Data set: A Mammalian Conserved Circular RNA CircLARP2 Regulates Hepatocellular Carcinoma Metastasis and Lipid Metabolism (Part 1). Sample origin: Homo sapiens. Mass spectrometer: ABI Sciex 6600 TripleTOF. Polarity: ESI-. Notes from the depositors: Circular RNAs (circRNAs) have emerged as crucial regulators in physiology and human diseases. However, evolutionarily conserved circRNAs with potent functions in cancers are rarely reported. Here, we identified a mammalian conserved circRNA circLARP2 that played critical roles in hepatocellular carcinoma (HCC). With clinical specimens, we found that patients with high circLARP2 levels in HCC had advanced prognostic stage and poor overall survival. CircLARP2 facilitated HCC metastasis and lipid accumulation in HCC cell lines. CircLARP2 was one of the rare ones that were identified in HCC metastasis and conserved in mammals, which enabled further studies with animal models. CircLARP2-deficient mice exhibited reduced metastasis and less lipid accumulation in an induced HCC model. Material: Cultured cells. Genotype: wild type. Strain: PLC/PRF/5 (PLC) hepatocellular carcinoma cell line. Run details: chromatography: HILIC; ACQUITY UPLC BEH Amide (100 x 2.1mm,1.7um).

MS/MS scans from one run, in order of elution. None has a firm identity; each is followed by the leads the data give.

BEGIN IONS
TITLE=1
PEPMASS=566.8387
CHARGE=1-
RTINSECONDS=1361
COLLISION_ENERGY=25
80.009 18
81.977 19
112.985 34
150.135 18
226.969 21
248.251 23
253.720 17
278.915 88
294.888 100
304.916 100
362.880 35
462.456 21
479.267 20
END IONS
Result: Reads as inorganic or metal-containing ion.

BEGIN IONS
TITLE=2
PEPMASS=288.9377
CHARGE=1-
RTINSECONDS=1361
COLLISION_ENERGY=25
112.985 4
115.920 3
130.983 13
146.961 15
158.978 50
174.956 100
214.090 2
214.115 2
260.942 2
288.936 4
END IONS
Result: Reads as inorganic or metal-containing ion.

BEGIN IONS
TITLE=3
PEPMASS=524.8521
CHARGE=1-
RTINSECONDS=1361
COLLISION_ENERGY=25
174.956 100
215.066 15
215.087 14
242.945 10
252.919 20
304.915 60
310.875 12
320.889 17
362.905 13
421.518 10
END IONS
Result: Reads as inorganic or metal-containing ion.

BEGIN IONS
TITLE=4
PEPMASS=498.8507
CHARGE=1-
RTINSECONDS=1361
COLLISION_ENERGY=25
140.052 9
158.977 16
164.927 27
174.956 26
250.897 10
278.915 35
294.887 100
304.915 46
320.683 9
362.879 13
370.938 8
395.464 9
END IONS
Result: Reads as inorganic or metal-containing ion.

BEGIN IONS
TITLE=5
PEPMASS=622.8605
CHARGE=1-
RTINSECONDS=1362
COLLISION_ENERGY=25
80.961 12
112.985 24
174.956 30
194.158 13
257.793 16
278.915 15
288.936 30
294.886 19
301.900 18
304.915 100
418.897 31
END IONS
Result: Reads as inorganic or metal-containing ion.

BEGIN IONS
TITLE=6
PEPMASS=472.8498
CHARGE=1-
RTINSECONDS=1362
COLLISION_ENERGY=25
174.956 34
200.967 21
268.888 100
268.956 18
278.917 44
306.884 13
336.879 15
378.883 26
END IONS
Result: Reads as inorganic or metal-containing ion.

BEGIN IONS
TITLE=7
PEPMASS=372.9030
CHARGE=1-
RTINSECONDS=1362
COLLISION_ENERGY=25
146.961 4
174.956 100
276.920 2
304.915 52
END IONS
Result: Reads as inorganic or metal-containing ion.

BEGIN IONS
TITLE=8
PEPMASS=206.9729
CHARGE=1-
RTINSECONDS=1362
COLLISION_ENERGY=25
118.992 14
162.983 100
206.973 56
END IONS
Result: Ion formula probably C4F5O4-.
Peak formulas, by exact mass: m/z 118.992 C2F5- (loss of C2O4); m/z 162.983 C3F5O2- (loss of CO2); m/z 206.973 C4F5O4- (precursor)
Structure candidates for C4HF5O4 [M-H]-, most likely first: 6% 2,2,3,3-tetrafluoro-4-fluorooxy-4-oxobutanoic acid, O=C(O)C(F)(F)C(F)(F)C(=O)OF; 5% O=C(O)OC(=O)C(F)(F)C(F)(F)F (in silico); 89% something else

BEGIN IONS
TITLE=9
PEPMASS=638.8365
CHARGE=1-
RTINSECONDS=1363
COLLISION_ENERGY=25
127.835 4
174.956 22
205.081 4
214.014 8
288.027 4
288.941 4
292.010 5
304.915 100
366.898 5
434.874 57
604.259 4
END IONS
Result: Reads as inorganic or metal-containing ion.

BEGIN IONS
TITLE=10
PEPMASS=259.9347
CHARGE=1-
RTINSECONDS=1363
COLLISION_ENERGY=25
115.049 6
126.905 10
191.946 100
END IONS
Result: Reads as inorganic or metal-containing ion. This scan alone may not settle the call.

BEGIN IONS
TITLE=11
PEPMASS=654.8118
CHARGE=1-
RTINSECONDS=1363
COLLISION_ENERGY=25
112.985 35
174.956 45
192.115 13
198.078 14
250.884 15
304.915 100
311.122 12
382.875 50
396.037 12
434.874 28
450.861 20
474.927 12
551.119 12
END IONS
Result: Reads as inorganic or metal-containing ion.

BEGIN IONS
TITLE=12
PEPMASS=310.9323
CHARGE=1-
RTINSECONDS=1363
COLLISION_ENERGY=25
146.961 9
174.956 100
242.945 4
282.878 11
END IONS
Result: Reads as inorganic or metal-containing ion.

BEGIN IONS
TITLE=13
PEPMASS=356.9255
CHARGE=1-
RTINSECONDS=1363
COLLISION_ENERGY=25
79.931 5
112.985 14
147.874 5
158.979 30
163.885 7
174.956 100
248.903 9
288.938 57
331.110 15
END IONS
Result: Reads as inorganic or metal-containing ion.

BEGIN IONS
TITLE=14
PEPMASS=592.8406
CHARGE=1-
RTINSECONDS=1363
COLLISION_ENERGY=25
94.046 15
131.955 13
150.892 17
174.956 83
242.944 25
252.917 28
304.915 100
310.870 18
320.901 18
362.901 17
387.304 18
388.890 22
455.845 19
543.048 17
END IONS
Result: Reads as inorganic or metal-containing ion.

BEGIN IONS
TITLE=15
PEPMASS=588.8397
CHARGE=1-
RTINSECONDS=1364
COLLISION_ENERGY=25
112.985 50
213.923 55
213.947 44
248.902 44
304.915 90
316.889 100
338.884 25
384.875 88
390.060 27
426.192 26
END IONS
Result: Reads as inorganic or metal-containing ion.

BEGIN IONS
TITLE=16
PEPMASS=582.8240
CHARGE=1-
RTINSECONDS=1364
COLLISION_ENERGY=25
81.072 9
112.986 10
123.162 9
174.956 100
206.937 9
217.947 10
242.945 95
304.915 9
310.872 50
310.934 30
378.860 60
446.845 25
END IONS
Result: Reads as inorganic or metal-containing ion. The spectrum may be mixed.

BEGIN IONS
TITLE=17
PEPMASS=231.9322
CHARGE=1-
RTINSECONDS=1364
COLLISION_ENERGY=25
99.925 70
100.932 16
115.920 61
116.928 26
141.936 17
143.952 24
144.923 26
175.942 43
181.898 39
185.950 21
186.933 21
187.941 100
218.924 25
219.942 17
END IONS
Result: Reads as inorganic or metal-containing ion.

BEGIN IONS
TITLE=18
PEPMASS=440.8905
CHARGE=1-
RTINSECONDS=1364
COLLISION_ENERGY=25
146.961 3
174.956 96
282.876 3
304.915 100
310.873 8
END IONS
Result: Reads as inorganic or metal-containing ion. This scan alone may not settle the call.

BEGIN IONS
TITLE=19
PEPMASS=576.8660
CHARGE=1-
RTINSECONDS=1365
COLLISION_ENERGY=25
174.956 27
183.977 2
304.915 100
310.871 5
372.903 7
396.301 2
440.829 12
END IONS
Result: Reads as inorganic or metal-containing ion.

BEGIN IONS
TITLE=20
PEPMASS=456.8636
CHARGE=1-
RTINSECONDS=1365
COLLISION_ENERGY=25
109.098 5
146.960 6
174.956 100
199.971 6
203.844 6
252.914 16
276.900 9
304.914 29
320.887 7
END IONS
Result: Reads as inorganic or metal-containing ion.

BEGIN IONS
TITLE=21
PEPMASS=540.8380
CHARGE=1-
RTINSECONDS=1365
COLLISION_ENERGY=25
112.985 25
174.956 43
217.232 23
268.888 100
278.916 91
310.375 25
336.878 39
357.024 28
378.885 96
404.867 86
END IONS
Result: Reads as inorganic or metal-containing ion.

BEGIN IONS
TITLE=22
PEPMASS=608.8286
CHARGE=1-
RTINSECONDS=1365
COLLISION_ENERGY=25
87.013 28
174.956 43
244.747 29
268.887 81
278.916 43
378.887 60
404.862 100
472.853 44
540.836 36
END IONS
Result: Reads as inorganic or metal-containing ion.

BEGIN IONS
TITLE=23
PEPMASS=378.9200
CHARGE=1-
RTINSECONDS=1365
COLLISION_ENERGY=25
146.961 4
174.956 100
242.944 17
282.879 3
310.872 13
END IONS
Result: Reads as inorganic or metal-containing ion.

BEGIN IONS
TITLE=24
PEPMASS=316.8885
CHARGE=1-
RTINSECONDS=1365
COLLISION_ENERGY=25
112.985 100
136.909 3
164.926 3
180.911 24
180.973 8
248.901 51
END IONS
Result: Reads as inorganic or metal-containing ion. The spectrum may be mixed.

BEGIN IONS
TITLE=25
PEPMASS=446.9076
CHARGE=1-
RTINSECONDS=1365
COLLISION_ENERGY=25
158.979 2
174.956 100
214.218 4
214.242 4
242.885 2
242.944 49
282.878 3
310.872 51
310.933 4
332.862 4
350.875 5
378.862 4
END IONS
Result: Reads as inorganic or metal-containing ion.

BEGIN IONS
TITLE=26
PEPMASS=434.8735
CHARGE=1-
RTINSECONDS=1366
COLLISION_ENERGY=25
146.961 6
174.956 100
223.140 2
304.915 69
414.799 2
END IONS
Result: Reads as inorganic or metal-containing ion.

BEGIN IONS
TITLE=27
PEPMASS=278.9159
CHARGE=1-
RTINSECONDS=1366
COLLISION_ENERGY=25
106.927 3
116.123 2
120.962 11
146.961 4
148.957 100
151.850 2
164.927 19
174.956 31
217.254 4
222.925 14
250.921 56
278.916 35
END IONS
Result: Reads as inorganic or metal-containing ion.

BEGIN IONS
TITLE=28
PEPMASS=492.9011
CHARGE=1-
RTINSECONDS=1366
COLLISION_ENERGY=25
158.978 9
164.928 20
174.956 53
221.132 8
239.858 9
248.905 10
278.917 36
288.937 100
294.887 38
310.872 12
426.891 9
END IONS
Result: Reads as inorganic or metal-containing ion.

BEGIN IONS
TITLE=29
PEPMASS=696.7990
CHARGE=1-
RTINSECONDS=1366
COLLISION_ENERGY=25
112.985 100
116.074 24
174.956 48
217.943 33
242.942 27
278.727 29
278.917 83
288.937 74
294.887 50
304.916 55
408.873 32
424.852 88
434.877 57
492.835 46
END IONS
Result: Reads as inorganic or metal-containing ion.
